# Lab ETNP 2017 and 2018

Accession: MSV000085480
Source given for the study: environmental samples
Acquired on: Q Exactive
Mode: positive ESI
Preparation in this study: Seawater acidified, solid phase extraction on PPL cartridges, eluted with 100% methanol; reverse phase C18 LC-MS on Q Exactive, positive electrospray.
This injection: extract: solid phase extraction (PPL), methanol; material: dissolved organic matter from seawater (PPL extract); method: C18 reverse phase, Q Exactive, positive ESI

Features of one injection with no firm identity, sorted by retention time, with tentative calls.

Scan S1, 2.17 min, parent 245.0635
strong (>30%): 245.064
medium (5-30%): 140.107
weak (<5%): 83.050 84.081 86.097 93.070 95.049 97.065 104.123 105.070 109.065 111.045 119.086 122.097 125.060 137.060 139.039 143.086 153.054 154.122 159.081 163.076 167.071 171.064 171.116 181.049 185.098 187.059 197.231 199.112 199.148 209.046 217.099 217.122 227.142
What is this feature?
By mass alone: 153.054 C8H9O3+, 143.086 C11H11+, 139.039 C7H7O3+, 119.086 C9H11+, 105.070 C8H9+, 95.049 C6H7O+, 93.070 C7H9+, 83.050 C5H7O+. Formula: undetermined. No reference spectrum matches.

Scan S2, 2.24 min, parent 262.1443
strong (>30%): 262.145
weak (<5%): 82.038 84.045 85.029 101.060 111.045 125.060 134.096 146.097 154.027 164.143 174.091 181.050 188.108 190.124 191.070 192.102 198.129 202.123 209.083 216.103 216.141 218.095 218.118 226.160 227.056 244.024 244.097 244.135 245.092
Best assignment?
Ion C15H20NO3+, likely [M+H]+ of C15H19NO3; structure open. Confidence 0.82.
Peaks:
  262.145 C15H20NO3+ precursor
  218.118 C13H16NO2+ (loss of C2H4O)
  216.103 C13H14NO2+ (loss of C2H6O)
  202.123 C13H16NO+ (loss of C2H4O2)
  198.129 C14H16N+ (loss of CH2O2 + H2O)
  192.102 C11H14NO2+ (loss of C4H6O)
  191.070 C11H11O3+ (loss of C4H9N)
  174.091 C11H12NO+ (loss of C4H8O2)
  164.143 C11H18N+ (loss of C4H2O3)
  146.097 C10H12N+
  134.096 C9H12N+
  125.060 C7H9O2+
  111.045 C6H7O2+
  101.060 C5H9O2+
  85.029 C4H5O2+
  84.045 C4H6NO+

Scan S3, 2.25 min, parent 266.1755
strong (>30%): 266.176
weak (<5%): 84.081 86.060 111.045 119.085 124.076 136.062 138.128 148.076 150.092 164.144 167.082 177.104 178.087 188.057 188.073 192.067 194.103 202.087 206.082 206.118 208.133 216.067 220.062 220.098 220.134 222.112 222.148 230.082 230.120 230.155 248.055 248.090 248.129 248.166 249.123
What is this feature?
Ion formula C15H24NO3+; adduct and structure open. Confidence 0.95.
Peaks:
  266.176 C15H24NO3+ precursor
  248.166 C15H22NO2+ (loss of H2O)
  230.155 C15H20NO+ (loss of 2 H2O)
  222.148 C13H20NO2+ (loss of C2H4O)
  222.112 C12H16NO3+ (loss of C3H8)
  220.134 C13H18NO2+ (loss of C2H6O)
  208.133 C12H18NO2+ (loss of C3H6O)
  206.118 C12H16NO2+ (loss of C3H8O)
  178.087 C10H12NO2+ (loss of C5H12O)
  164.144 C11H18N+
  150.092 C9H12NO+
  148.076 C9H10NO+
  138.128 C9H16N+
  124.076 C7H10NO+
  119.085 C9H11+
  111.045 C6H7O2+
  86.060 C4H8NO+
  84.081 C5H10N+

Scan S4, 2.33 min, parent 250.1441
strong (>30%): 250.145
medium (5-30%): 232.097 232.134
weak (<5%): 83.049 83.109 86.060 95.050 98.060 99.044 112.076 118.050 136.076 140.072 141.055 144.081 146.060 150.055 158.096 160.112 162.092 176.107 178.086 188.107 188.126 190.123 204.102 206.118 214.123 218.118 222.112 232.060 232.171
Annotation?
Ion formula C14H20NO3+; adduct and structure open. Confidence 1.00.
Peaks:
  250.145 C14H20NO3+ precursor
  232.134 C14H18NO2+ (loss of H2O)
  222.112 C12H16NO3+ (loss of C2H4)
  218.118 C13H16NO2+ (loss of CH4O)
  214.123 C14H16NO+ (loss of 2 H2O)
  206.118 C12H16NO2+ (loss of C2H4O)
  204.102 C12H14NO2+ (loss of C2H6O)
  190.123 C12H16NO+ (loss of C2H4O2)
  188.107 C12H14NO+ (loss of C2H6O2)
  178.086 C10H12NO2+ (loss of C4H8O)
  176.107 C11H14NO+ (loss of C3H6O2)
  162.092 C10H12NO+ (loss of C4H8O2)
  160.112 C11H14N+ (loss of C3H6O3)
  158.096 C11H12N+ (loss of C3H8O3)
  150.055 C8H8NO2+
  146.060 C9H8NO+
  144.081 C10H10N+
  141.055 C7H9O3+
  140.072 C7H10NO2+
  136.076 C8H10NO+
  118.050 C4H8NO3+
  112.076 C6H10NO+
  99.044 C5H7O2+
  98.060 C5H8NO+
  95.050 C6H7O+
  86.060 C4H8NO+
  83.049 C5H7O+

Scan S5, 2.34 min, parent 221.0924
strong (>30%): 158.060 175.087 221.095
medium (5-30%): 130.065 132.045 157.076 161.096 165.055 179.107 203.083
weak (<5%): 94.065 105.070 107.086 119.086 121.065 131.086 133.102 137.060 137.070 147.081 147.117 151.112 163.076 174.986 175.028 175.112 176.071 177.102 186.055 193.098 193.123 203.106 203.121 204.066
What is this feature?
[M+H]+ of C11H12N2O3; best candidate, uncertain: Oxindolylalanine, NC(CC1C(=O)Nc2ccccc21)C(=O)O. Confidence 0.62.
Chance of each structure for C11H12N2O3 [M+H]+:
  Oxindolylalanine, NC(CC1C(=O)Nc2ccccc21)C(=O)O 0.62
  O=C(O)C1CC2c3ccccc3NOC2N1 0.04
  2-(3-amino-2-oxo-3,4-dihydro-1H-quinolin-4-yl)acetic acid, NC1C(=O)Nc2ccccc2C1CC(=O)O 0.04
  O=C(O)C1CC2(O)c3ccccc3NC2N1 0.03
  not listed 0.27
Peaks:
  221.095 C11H13N2O3+ precursor
  177.102 C10H13N2O+ (loss of CO2)
  175.087 C10H11N2O+ (loss of CH2O2)
  165.055 C9H9O3+ (loss of C2H4N2)
  158.060 C10H8NO+ (loss of CH5NO2)
  157.076 C10H9N2+ (loss of CH2O2 + H2O)
  137.060 C8H9O2+ (loss of C3H4N2O)
  132.045 C8H6NO+ (loss of C3H7NO2)
  130.065 C9H8N+ (loss of C2H5NO3)

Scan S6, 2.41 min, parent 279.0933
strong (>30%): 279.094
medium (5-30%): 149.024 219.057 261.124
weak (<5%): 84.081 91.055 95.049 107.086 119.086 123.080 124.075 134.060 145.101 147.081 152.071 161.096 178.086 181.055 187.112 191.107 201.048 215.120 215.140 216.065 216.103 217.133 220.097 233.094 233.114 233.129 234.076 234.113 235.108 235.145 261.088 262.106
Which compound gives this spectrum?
Tentative composition C18H16OP+.

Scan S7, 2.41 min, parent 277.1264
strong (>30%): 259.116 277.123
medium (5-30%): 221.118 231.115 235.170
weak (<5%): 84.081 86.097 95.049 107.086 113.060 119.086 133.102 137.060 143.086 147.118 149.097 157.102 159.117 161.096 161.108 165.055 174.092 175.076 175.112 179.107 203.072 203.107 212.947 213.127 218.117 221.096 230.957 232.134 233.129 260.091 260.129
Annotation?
Neutral losses: H2O to 259.116. Formula candidates: C16H21O2S+ (58% of fragment height). Assuming C16H21O2S+: peaks explained: 259.116 C16H19OS+, 161.096 C11H13O+. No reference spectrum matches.

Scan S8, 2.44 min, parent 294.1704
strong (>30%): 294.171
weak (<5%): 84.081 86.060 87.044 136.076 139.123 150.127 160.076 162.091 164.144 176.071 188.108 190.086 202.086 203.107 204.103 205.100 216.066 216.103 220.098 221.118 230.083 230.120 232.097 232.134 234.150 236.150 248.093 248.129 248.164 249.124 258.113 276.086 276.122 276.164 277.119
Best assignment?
Tentative composition C16H24NO4+.
